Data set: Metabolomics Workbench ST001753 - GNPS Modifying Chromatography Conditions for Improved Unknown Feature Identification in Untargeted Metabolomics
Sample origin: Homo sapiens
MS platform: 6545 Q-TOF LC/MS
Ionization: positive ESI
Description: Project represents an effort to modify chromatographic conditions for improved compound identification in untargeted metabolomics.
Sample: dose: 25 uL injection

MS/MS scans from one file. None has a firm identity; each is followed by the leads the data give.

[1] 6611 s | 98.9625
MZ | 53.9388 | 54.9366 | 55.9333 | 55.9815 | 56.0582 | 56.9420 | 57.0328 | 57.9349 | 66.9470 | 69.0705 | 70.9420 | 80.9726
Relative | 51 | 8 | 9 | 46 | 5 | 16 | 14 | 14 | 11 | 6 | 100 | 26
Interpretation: Likely inorganic or metal-containing ion. (p = 0.80)

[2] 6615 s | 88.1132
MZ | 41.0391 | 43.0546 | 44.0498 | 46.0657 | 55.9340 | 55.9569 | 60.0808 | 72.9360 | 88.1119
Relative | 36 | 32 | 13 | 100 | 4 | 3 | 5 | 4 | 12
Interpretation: Precursor loses C3H6 to 46.0657, C2H7N to 43.0546. Main product ions: 46.0657 C2H8N+, 44.0498 C2H6N+, 43.0546 C3H7+, 41.0391 C3H5+. C5H14N+; most likely C5H13N as [M+H]+. No structure assigned. Likely class: Organonitrogen compounds. (p = 0.89).
Ranked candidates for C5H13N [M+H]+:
- N-ethylpropan-1-amine, CCCNCC 0.16
- N,N-dimethylpropan-1-amine, CCCN(C)C 0.08
- N-ethylpropan-2-amine, CCNC(C)C 0.04
- methanidyl-methyl-propan-2-ylazanium, [CH2-][NH+](C)C(C)C 0.03
- not listed 0.69

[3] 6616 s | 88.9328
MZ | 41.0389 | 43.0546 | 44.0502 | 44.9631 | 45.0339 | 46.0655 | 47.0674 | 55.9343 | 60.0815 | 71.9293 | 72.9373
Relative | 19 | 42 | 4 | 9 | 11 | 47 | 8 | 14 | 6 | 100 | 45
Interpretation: Reads as iron adduct ion (FeHO2+). (p = 0.97)

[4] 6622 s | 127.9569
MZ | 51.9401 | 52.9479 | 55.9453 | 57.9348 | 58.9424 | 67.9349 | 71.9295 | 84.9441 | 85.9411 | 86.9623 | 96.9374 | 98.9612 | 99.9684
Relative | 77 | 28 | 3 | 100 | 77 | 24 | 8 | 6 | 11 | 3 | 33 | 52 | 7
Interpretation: Likely inorganic or metal-containing ion. (p = 0.80)

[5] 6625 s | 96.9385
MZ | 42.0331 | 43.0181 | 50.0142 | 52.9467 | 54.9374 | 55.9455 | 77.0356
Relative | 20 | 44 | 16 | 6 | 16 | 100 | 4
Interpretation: Likely inorganic or metal-containing ion. A better scan would help confirm this. (p = 0.78)

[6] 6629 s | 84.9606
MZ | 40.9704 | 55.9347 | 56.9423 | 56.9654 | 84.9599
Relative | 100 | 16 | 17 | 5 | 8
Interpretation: Likely inorganic or metal-containing ion. (p = 0.80)

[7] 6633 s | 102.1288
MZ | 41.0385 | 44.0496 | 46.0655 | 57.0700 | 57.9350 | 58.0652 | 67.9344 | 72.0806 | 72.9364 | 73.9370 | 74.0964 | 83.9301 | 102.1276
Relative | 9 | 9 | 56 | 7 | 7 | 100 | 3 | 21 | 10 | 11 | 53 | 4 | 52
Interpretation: Precursor loses C2H4 to 74.0964, C4H8 to 46.0655. Peaks explained: 74.0964 C4H12N+, 58.0652 C3H8N+, 46.0655 C2H8N+. Likely Triethylamine, CCN(CC)CC (C6H15N, [M+H]+). Likely class: Organonitrogen compounds. (p = 0.80).
Ranked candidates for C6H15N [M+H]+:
- Triethylamine, CCN(CC)CC 0.80
- not listed 0.20

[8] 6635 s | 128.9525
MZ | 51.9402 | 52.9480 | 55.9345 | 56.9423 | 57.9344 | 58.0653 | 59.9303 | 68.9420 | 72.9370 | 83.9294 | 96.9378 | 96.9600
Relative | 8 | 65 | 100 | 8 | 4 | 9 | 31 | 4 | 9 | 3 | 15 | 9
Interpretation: Likely inorganic or metal-containing ion. (p = 0.80)

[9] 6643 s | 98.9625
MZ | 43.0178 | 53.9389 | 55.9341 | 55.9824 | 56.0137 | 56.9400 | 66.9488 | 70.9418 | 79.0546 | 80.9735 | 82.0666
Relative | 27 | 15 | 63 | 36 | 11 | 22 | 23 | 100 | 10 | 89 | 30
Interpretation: Likely inorganic or metal-containing ion. (p = 0.80)

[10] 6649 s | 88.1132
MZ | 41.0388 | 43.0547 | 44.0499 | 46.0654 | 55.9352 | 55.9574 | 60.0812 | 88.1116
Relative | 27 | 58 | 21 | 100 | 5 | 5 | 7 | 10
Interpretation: Precursor loses C3H6 to 46.0654, C2H7N to 43.0547. Peaks explained: 46.0654 C2H8N+, 44.0499 C2H6N+, 43.0547 C3H7+, 41.0388 C3H5+. C5H14N+; most likely C5H13N as [M+H]+. No structure assigned. Likely class: Organonitrogen compounds. (p = 0.89).
Ranked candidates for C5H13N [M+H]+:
- N-ethylpropan-1-amine, CCCNCC 0.16
- N,N-dimethylpropan-1-amine, CCCN(C)C 0.08
- N-ethylpropan-2-amine, CCNC(C)C 0.04
- methanidyl-methyl-propan-2-ylazanium, [CH2-][NH+](C)C(C)C 0.03
- not listed 0.69

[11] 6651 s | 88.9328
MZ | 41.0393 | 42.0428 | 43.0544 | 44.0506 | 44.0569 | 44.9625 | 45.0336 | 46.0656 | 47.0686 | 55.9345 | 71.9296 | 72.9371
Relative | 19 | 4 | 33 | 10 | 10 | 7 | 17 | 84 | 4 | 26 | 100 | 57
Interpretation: Reads as iron adduct ion (FeHO2+). (p = 0.97)

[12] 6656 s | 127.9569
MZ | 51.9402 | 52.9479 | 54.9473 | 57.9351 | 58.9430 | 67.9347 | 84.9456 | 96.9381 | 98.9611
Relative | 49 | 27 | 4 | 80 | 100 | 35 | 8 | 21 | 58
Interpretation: Likely inorganic or metal-containing ion. (p = 0.80)

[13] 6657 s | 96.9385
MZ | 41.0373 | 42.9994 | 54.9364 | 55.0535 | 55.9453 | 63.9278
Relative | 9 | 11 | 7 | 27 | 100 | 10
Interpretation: Likely inorganic or metal-containing ion. (p = 0.80)

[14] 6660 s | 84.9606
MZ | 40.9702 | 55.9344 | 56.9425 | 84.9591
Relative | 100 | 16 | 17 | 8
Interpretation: Likely inorganic or metal-containing ion. (p = 0.80)

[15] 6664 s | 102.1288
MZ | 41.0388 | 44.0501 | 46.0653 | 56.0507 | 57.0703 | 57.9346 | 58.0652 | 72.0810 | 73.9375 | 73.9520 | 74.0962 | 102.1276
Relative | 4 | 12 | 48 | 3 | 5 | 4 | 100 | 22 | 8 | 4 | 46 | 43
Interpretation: Precursor loses C2H4 to 74.0962, C4H8 to 46.0653. Fragment formulas: 74.0962 C4H12N+, 72.0810 C4H10N+, 58.0652 C3H8N+, 46.0653 C2H8N+. Likely Triethylamine, CCN(CC)CC (C6H15N, [M+H]+). Likely class: Organonitrogen compounds. (p = 0.80).
Ranked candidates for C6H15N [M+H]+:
- Triethylamine, CCN(CC)CC 0.80
- not listed 0.20
